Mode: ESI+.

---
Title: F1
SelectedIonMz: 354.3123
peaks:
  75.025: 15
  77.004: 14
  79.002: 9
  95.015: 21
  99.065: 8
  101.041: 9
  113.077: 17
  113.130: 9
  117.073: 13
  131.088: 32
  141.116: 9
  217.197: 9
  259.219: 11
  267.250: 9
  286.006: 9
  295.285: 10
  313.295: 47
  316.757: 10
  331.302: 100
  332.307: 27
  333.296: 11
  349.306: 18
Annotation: Small ions: 99.065 C3H7N4+. RT = 341 s

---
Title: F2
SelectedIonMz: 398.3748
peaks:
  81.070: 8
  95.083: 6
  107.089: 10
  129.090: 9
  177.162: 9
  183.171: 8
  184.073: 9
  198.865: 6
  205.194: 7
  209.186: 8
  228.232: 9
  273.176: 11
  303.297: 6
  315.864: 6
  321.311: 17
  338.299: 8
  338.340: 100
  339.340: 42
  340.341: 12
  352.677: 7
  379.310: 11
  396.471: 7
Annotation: Ranked ion formulas (unconfirmed): C23H48N3O2+ 0.29. RT = 357 s

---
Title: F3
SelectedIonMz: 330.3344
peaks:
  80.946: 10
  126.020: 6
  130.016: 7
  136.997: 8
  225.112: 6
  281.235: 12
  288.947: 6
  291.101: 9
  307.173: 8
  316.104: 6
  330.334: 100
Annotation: Ion formula probably C20H44NO2+. A better scan would help confirm this. RT = 267 s

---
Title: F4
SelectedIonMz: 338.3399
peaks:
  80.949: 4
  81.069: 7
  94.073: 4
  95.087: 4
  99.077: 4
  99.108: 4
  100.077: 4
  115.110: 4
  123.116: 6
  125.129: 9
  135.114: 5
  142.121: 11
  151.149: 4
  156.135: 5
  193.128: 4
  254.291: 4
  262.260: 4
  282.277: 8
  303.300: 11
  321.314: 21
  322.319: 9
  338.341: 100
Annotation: The ion is C22H44NO+. A better scan would help confirm this. RT = 361 s

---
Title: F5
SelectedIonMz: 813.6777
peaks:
  184.071: 100  # C5H15NO4P+
  185.075: 6
  186.075: 4
  239.091: 2
  522.394: 2
  697.008: 2
  810.771: 3
Annotation: Probably SM 42:2;O2, C47H93N2O6P, as [M+H]+. A better scan would help confirm this. Estimated probability 0.88. RT = 352 s

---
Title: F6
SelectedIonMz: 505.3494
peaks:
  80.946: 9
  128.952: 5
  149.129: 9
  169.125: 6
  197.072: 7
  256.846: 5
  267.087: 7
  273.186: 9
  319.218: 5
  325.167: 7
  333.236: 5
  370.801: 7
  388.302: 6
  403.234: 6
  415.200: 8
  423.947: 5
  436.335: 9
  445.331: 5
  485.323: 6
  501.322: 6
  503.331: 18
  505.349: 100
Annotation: Ion formula probably C28H50NaO6+. A better scan would help confirm this. RT = 271 s

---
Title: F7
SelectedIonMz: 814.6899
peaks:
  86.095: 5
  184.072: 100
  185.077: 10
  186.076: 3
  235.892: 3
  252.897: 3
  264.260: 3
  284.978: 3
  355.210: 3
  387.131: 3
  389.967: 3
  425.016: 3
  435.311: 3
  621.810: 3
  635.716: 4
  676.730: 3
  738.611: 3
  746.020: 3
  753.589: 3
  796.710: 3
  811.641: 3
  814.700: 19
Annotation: Probably SM 42:2;O2, C47H93N2O6P, as [M+H]+. The selected precursor is its M+1 isotope peak. Estimated probability 0.81. RT = 301 s

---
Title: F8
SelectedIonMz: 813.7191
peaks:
  184.039: 4
  184.072: 100  # C5H15NO4P+
  185.074: 10
  302.228: 3
  728.996: 2
  747.290: 2
Annotation: Tentatively the lipid SM 43:0;O2 (C48H99N2O6P, [M+H-H2O]+). Estimated probability 0.59. RT = 343 s

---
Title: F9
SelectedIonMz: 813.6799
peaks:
  158.957: 13  # C3N2O4P+
  158.980: 9
  176.946: 11
  184.072: 100  # C5H15NO4P+
  216.918: 19
  226.954: 15
  227.956: 9
  234.936: 8
  259.915: 7
  302.084: 7
  344.916: 7
  355.074: 8
  355.832: 7
  408.793: 8
  428.906: 7
  435.800: 7
  446.770: 8
  525.740: 10
  606.864: 8
  612.441: 11
  810.636: 9
  813.679: 31  # precursor
Annotation: Ion formula probably C47H94N2O6P+. Estimated probability 0.56. RT = 447 s

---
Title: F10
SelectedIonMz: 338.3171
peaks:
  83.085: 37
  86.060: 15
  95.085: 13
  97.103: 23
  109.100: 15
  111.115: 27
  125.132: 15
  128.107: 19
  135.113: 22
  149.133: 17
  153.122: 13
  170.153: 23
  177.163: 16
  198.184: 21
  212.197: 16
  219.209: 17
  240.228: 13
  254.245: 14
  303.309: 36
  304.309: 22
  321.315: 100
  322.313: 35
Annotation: Small ions: 149.133 C11H17+, 125.132 C9H17+, 111.115 C8H15+, 97.103 C7H13+, 86.060 C4H8NO+, 83.085 C6H11+. RT = 358 s

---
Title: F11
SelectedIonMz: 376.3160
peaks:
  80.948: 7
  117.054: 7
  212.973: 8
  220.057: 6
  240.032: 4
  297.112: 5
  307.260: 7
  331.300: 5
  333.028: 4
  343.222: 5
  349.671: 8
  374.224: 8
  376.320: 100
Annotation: The ion is C22H43NNaO2+. This ion alone may not settle the call. RT = 317 s

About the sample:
Species: Homo sapiens
Instrument: maXis
Preparation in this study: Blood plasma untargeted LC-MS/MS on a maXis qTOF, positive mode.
Material: blood plasma
Treatment: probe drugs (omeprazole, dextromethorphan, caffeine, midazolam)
Time: 360 min after dosing
Clinical group: after antibiotics
Method: LC-MS/MS positive mode maXis
Data set: INN - Drug Metabolism Blood
Keywords: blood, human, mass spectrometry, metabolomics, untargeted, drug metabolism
